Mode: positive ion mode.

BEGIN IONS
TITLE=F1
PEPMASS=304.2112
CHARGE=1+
173.1283 100
129.1023 83
60.0451 58
86.0969 57
207.1377 48 C13H19O2+ (C2H11NO3 lost)
84.0813 38
149.0961 21 C10H13O+ (C5H17NO4 lost)
209.0916 19
87.0558 18
101.0600 18 C5H9O2+
226.1186 17
120.0809 16
99.0444 13 C5H7O2+
90.9770 12
END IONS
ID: Tentative composition C15H30NO5+. This scan alone may not settle the call. (p = 0.80). tR 2.3 min.

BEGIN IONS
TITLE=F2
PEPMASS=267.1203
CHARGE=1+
267.1199 100 C12H20NaO5+ precursor
209.1172 26 C12H17O3+ (H3NaO2 lost)
99.0444 19 C5H7O2+ (C7H13NaO3 lost)
249.1484 17
149.0961 15 C10H13O+ (C2H7NaO4 lost)
109.0650 13 C7H9O+ (C5H11NaO4 lost)
191.1065 12 C12H15O2+ (H5NaO3 lost)
167.1064 11 C10H15O2+ (C2H5NaO3 lost)
123.0806 10 C8H11O+ (C4H9NaO4 lost)
189.1269 9
93.0705 8 C7H9+ (C5H11NaO5 lost)
207.1378 8
231.1376 8
121.1013 8 C9H13+ (C3H7NaO5 lost)
END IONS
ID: Likely formula C12H20O5 ([M+Na]+, ion C12H20NaO5+). (p = 0.80). tR 2.3 min.

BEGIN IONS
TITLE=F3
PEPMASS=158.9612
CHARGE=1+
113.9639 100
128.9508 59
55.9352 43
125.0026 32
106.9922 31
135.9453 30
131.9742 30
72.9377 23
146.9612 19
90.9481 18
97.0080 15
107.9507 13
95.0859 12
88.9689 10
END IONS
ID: Reads as inorganic or metal-containing ion. (p = 0.80). tR 2.4 min.

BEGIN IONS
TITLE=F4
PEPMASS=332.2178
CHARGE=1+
72.0814 100 C4H10N+
173.1284 74 C8H17N2O2+ (C7H13NO3 lost)
201.1231 68 C9H17N2O3+ (C6H13NO2 lost)
233.1492 51 C10H21N2O4+ (C5H9NO lost)
128.1070 45 C7H14NO+
74.0606 34 C3H8NO+
86.0969 18 C5H12N+
132.1019 18 C6H14NO2+
74.0970 18 C4H12N+
187.1437 9 C9H19N2O2+ (C6H11NO3 lost)
183.1014 8 C10H15O3+ (C5H15N3O2 lost)
202.1268 8
183.1126 7 C9H15N2O2+ (C6H15NO3 lost)
138.0912 7 C8H12NO+ (C7H18N2O4 lost)
END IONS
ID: Likely formula C15H29N3O5 ([M+H]+, ion C15H30N3O5+). Likely class: Polypeptides. (p = 0.98). tR 2.4 min.
Structure candidates for C15H29N3O5 [M+H]+, most likely first: Val-Thr-Leu, CC(C)CC(NC(=O)C(NC(=O)C(N)C(C)C)C(C)O)C(=O)O 0.16 | Val-Thr-Ile, CCC(C)C(NC(=O)C(NC(=O)C(N)C(C)C)C(C)O)C(=O)O 0.06 | not listed 0.78

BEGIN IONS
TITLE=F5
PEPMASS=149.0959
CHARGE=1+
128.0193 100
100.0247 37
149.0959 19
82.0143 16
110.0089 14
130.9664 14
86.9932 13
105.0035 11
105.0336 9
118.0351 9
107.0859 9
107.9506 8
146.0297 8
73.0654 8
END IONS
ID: Tentative composition C10H13O+. Some main peaks are unassigned, so the spectrum may be mixed. tR 2.4 min.

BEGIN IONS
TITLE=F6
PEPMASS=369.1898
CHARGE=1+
89.0602 100 C4H9O2+
133.0859 62 C6H13O3+
369.1887 18 C19H29O7+ precursor
177.1120 8 C8H17O4+ (C11H12O3 lost)
207.1379 7 C13H19O2+ (C6H10O5 lost)
189.1273 6 C13H17O+ (C6H12O6 lost)
95.0859 6 C7H11+
87.0445 6 C4H7O2+
149.0961 6 C10H13O+
86.0969 4
178.1433 3
114.9504 3
210.1767 2
256.3019 2
END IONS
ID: Tentative composition C19H29O7+. This ion alone may not settle the call. (p = 0.55). tR 2.4 min.

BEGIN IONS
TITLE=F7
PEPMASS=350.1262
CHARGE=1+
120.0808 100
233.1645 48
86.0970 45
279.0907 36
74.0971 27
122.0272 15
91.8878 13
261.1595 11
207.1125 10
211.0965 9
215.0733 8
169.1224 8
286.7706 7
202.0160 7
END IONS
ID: Small ions: 169.1224 C10H17O2+, 120.0808 C8H10N+, 86.0970 C5H12N+. Tentative formulas, best first: C17H21ClN3O3+ (score 0.42, explains 58%); C16H21N3O4P+ (score 0.16, explains 65%). tR 2.4 min.

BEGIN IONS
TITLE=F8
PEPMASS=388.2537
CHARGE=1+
89.0602 100 C4H9O2+ (*CCOCCO)
133.0859 64 C6H13O3+ (*CCOCCOCCO)
177.1120 15 C8H17O4+ (*CCOCCOCCOCCO)
371.2273 15 C16H35O9+ (NH3 lost)
134.0892 4
90.0635 4
87.0445 4
372.2310 3
209.1537 3
70.0658 3
149.0962 2
86.0970 2
327.2008 2
283.1748 2
END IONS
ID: [M+NH4]+ of C16H34O9, probably Octaethylene glycol, OCCOCCOCCOCCOCCOCCOCCOCCO. Likely class: Organooxygen compounds. (p = 0.89). tR 2.4 min.
Structure candidates for C16H34O9 [M+NH4]+, most likely first: Octaethylene glycol, OCCOCCOCCOCCOCCOCCOCCOCCO 0.89 | not listed 0.11

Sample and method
Species: Homo sapiens
MS platform: Q Exactive
Study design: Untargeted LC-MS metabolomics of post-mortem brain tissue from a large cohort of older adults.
Sample metadata: material: brain tissue
Project: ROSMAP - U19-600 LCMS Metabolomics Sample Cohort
